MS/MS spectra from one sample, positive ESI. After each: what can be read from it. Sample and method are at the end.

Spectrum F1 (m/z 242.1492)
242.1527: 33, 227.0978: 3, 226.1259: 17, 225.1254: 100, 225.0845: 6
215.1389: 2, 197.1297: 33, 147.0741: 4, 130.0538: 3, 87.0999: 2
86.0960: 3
Likely CC(C)CC1NC(=O)C(CCC(N)=O)NC1=O or a close isomer (C11H19N3O3, [M+H]+). Retention time: 1.6 min.
Fragment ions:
197.1297 = C10H17N2O2+
225.1254 = C11H17N2O3+
Candidates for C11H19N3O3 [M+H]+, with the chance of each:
CC(C)CC1NC(=O)C(CCC(N)=O)NC1=O 70%
other 30%

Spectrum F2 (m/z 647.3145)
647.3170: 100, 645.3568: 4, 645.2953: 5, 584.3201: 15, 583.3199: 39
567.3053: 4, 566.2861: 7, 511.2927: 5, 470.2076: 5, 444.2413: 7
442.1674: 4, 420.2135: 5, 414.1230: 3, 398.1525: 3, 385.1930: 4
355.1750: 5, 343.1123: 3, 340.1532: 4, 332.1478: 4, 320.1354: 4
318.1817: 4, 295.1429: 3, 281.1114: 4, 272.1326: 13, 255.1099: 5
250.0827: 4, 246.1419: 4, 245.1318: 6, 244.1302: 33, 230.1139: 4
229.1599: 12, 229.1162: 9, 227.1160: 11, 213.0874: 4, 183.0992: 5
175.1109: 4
Ion formula probably C26H47N8O9S+. A better scan would help confirm this. Retention time: 1.5 min.
Fragment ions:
175.1109 = C12H15O+
246.1419 = C10H20N3O4+
647.3170 = C26H47N8O9S+ precursor

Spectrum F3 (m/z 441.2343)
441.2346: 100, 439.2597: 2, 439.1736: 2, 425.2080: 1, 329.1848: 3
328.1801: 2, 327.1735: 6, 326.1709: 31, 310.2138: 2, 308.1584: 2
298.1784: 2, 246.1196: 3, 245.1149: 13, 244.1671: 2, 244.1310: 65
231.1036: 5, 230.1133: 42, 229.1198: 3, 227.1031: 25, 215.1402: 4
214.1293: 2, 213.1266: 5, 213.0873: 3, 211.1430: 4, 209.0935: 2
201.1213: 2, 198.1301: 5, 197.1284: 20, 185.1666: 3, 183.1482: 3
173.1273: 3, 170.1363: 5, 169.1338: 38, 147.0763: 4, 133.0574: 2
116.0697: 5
Likely formula C20H32N4O7 ([M+H]+, ion C20H33N4O7+). Retention time: 1.7 min.
Fragment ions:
116.0697 = C5H10NO2+
147.0763 = C5H11N2O3+
169.1338 = C9H17N2O+
173.1273 = C8H17N2O2+
183.1482 = C10H19N2O+
185.1666 = C10H21N2O+
197.1284 = C10H17N2O2+
211.1430 = C11H19N2O2+
213.0873 = C9H13N2O4+
213.1266 = C15H17O+
227.1031 = C10H15N2O4+
230.1133 = C9H16N3O4+
326.1709 = C15H24N3O5+
441.2346 = C20H33N4O7+ precursor
Candidates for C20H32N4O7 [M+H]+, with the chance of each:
CC(C)C(NC(=O)C1CCCN1)C(=O)NC(CCC(=O)O)C(=O)N1CCCC1C(=O)O (in silico) 11%
other 89%

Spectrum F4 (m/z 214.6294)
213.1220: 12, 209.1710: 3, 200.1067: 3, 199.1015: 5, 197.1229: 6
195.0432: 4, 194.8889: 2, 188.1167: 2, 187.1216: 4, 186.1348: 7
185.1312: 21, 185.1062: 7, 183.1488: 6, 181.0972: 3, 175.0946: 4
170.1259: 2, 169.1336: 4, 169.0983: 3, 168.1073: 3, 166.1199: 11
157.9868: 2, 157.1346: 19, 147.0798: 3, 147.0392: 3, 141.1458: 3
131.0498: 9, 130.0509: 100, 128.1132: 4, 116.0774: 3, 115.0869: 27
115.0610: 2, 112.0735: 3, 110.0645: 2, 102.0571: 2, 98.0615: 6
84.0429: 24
No annotation. Retention time: 1.7 min.

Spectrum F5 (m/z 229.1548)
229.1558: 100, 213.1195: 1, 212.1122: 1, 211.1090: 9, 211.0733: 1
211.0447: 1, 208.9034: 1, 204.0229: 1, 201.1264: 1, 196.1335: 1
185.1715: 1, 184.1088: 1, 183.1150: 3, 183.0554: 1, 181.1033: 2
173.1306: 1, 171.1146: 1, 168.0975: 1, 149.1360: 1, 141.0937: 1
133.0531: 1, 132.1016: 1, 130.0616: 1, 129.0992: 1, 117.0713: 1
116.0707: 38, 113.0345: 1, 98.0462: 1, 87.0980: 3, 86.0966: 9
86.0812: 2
Likely formula C11H20N2O3 ([M+H]+, ion C11H21N2O3+). Retention time: 1.6 min.
Fragment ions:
86.0966 = C5H12N+
116.0707 = C5H10NO2+
229.1558 = C11H21N2O3+ precursor
Candidates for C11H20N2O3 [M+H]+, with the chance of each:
H-Ile-Pro-OH, CCC(C)C(N)C(=O)N1CCCC1C(=O)O 15%
other 85%

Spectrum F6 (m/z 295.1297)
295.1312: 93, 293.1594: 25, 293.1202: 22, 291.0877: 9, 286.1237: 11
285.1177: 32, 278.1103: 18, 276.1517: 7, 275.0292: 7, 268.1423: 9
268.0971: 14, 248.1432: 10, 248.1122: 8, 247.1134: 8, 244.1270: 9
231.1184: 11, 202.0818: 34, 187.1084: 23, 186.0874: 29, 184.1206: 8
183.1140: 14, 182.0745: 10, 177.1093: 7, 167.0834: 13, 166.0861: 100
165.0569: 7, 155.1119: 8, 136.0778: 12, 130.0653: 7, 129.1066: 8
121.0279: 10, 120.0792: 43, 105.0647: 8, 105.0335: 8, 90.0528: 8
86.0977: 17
Tentatively Glutamylphenylalanine, NC(CCC(=O)NC(Cc1ccccc1)C(=O)O)C(=O)O (C14H18N2O5, [M+H]+). A better scan would help confirm this. Retention time: 1.5 min.
Fragment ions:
86.0977 = C5H12N+
105.0335 = C7H5O+
105.0647 = C3H9N2O2+
120.0792 = C8H10N+
121.0279 = C7H5O2+
130.0653 = C9H8N+
166.0861 = C9H12NO2+
167.0834 = C13H11+
183.1140 = C9H15N2O2+
187.1084 = C8H15N2O3+
295.1312 = C14H19N2O5+ precursor
Candidates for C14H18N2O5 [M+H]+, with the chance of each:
Glutamylphenylalanine, NC(CCC(=O)NC(Cc1ccccc1)C(=O)O)C(=O)O 57%
other 43%

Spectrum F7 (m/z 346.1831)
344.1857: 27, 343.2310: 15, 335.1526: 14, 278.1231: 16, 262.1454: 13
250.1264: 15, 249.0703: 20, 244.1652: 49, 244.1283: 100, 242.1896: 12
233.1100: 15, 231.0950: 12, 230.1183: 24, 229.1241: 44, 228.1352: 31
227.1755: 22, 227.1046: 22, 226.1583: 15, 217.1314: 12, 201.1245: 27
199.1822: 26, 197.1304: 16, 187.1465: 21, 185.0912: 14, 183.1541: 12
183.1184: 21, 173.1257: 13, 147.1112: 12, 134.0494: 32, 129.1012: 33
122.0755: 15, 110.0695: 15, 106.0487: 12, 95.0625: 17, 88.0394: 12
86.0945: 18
Losses from the precursor: C5H8 to 278.1231. By mass alone: 147.1112 C6H15N2O2+, 106.0487 C3H8NO3+, 88.0394 C3H6NO2+, 86.0945 C5H12N+. Possible markers: 86.0945 (leucine or isoleucine immonium). Retention time: 1.7 min.

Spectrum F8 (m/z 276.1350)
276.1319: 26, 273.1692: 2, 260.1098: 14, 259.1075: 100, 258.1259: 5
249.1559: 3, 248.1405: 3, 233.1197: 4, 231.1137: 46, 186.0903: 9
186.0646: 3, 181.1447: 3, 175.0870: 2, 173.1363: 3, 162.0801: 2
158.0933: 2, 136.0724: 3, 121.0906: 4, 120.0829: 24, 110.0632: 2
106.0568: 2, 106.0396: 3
Tentatively Cyclo(S-Phe-S-Gln), NC(=O)CCC1NC(=O)C(Cc2ccccc2)NC1=O or a related isomer (C14H17N3O3, [M+H]+). Retention time: 1.7 min.
Fragment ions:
186.0903 = C12H12NO+
231.1137 = C13H15N2O2+
258.1259 = C14H16N3O2+
259.1075 = C14H15N2O3+
276.1319 = C14H18N3O3+ precursor
Candidates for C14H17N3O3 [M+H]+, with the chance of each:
Cyclo(S-Phe-S-Gln), NC(=O)CCC1NC(=O)C(Cc2ccccc2)NC1=O 62%
other 38%

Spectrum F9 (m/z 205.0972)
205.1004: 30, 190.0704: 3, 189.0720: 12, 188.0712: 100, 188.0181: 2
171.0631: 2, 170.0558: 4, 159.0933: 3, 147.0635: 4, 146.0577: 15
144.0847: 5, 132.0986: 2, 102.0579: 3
[M+H]+ of C11H12N2O2, probably Tryptophan, NC(Cc1c[nH]c2ccccc12)C(=O)O. Likely class: Indoles and derivatives. A better scan would help confirm this. Retention time: 1.5 min.
Fragment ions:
188.0712 = C11H10NO2+
Candidates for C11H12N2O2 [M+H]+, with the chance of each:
Tryptophan, NC(Cc1c[nH]c2ccccc12)C(=O)O 72%
other 28%

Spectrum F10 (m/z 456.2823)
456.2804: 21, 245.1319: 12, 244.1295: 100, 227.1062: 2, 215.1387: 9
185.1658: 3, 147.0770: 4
Ion formula probably C21H38N5O6+. Retention time: 1.7 min.
Fragment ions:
147.0770 = C5H11N2O3+
215.1387 = C10H19N2O3+
244.1295 = C10H18N3O4+
456.2804 = C21H38N5O6+ precursor

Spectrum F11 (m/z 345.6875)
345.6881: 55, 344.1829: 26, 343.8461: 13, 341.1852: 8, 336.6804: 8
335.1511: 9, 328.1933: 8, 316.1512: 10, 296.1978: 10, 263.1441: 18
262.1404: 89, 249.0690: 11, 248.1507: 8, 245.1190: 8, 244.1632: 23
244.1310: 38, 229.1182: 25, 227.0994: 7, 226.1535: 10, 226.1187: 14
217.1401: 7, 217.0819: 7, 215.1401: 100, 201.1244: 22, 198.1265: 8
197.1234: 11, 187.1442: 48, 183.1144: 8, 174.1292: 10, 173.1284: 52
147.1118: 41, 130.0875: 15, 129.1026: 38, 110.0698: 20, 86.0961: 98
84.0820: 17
By mass alone: 86.0961 C5H12N+, 84.0820 C5H10N+. Possible markers: 86.0961 (leucine or isoleucine immonium), 84.0820 (lysine or pipecolate immonium). Retention time: 1.7 min.

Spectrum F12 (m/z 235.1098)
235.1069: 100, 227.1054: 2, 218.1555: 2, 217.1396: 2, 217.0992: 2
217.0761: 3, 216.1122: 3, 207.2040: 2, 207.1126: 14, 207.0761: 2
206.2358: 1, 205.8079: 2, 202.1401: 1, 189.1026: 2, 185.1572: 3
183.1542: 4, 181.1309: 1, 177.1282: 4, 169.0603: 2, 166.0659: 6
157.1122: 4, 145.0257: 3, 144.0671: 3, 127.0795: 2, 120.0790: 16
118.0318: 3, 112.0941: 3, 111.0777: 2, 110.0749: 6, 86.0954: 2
Ion formula probably C12H15N2O3+. A better scan would help confirm this. Retention time: 1.6 min.

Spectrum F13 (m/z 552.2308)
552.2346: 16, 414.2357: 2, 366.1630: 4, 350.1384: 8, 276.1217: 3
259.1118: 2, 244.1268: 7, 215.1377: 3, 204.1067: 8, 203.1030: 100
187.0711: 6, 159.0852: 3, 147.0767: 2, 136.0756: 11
Tentatively CC(NC(=O)C(N)CC(=O)O)C(=O)NC(Cc1ccc(O)cc1)C(=O)N1CCCC1C(=O)NC(CO)C(=O)O or a related isomer (C24H33N5O10, [M+H]+). Retention time: 1.7 min.
Fragment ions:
136.0756 = C8H10NO+
187.0711 = C7H11N2O4+
203.1030 = C8H15N2O4+
350.1384 = C21H20NO4+
552.2346 = C24H34N5O10+ precursor
Candidates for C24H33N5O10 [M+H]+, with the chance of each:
CC(NC(=O)C(N)CC(=O)O)C(=O)NC(Cc1ccc(O)cc1)C(=O)N1CCCC1C(=O)NC(CO)C(=O)O 51%
other 49%

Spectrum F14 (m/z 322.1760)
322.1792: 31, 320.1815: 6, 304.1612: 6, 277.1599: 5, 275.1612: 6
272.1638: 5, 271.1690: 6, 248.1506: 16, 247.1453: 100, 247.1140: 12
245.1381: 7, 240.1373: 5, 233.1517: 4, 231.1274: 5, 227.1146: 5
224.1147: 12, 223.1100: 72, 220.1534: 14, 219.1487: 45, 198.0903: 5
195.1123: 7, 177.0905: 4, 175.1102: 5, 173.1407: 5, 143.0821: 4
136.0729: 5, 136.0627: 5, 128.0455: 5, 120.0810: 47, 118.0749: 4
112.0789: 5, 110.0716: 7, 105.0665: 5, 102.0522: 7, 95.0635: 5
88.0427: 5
Ion formula probably C16H24N3O4+. Retention time: 1.7 min.
Fragment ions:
105.0665 = C3H9N2O2+
110.0716 = C5H8N3+
120.0810 = C8H10N+
128.0455 = C4H6N3O2+
143.0821 = C6H11N2O2+
177.0905 = C11H13O2+
195.1123 = C10H15N2O2+
198.0903 = C13H12NO+
219.1487 = C13H19N2O+
247.1453 = C14H19N2O2+
322.1792 = C16H24N3O4+ precursor
Candidates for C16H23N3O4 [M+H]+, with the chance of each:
Val-Phe-Gly, CC(C)C(N)C(=O)NC(Cc1ccccc1)C(=O)NCC(=O)O 21%
Phe-Val-Gly, CC(C)C(NC(=O)C(N)Cc1ccccc1)C(=O)NCC(=O)O 17%
CCCC(N)C(=O)NC(Cc1ccccc1)C(=O)NCC(=O)O (in silico) 4%
other 58%

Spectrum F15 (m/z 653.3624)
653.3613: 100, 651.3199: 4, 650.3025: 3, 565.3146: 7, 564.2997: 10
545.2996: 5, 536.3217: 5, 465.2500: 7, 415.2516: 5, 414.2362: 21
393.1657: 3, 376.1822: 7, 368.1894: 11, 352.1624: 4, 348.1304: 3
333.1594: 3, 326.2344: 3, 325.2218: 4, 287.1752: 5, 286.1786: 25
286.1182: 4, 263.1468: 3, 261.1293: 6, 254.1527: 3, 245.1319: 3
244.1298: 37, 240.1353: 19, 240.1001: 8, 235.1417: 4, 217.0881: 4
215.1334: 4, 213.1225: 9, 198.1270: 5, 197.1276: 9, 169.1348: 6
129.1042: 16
Likely formula C29H48N8O9 ([M+H]+, ion C29H49N8O9+). Retention time: 1.7 min.
Fragment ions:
169.1348 = C9H17N2O+
198.1270 = C14H16N+
254.1527 = C17H20NO+
286.1182 = C15H16N3O3+
536.3217 = C25H42N7O6+
564.2997 = C27H42N5O8+
565.3146 = C25H41N8O7+
653.3613 = C29H49N8O9+ precursor

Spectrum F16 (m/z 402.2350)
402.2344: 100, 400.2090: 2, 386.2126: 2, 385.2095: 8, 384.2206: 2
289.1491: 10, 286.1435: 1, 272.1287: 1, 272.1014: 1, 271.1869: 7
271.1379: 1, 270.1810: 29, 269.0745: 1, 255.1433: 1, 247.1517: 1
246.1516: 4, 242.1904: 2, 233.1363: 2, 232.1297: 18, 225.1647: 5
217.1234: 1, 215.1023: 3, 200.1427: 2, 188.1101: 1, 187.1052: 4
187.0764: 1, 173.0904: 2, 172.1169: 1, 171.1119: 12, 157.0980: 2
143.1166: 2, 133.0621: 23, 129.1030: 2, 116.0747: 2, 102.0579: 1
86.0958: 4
Likely formula C17H31N5O6 ([M+H]+, ion C17H32N5O6+). A better scan would help confirm this. Retention time: 1.7 min.
Fragment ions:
86.0958 = C5H12N+
129.1030 = C6H13N2O+
133.0621 = C4H9N2O3+
143.1166 = C7H15N2O+
157.0980 = C7H13N2O2+
171.1119 = C8H15N2O2+
200.1427 = C14H18N+
215.1023 = C9H15N2O4+
232.1297 = C9H18N3O4+
233.1363 = C11H21O5+
247.1517 = C12H23O5+
255.1433 = C11H19N4O3+
270.1810 = C13H24N3O3+
271.1379 = C11H19N4O4+
289.1491 = C11H21N4O5+
384.2206 = C17H30N5O5+
385.2095 = C17H29N4O6+
402.2344 = C17H32N5O6+ precursor
Candidates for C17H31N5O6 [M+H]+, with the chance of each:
CCC(C)C(N)C(=O)NCC(=O)NC(C(=O)NC(CC(N)=O)C(=O)O)C(C)C (in silico) 7%
CC(C)CC(N)C(=O)NCC(=O)NC(C(=O)NC(CC(N)=O)C(=O)O)C(C)C (in silico) 5%
other 88%

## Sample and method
Species: Staphylococcus epidermidis
MS platform: maXis
Sample metadata: setting: healthy human skin isolate; extract: methanol; medium: Tryptic Soy Broth; material: bacterial culture supernatant extract
Study: Staphylococcus healthy skin isolates
Accession: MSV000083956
